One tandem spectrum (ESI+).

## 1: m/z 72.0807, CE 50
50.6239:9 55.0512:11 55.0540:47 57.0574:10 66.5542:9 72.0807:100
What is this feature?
Ion formula C4H10N+; adduct and structure open. RT 17.9 min.
Peaks:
55.0540 = C4H7+ (NH3 lost)
72.0807 = precursor

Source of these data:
Sample origin: Homo sapiens (uninfected)
Acquired on: Thermo Orbitrap Exploris 240
Sample: material: red blood cells; time: 8 h; dose: 41 µM; health: uninfected; chromatography: HILIC; Atlantis Premier BEH Z-HILIC (100 x 2.1mm, 1.7um)
Project: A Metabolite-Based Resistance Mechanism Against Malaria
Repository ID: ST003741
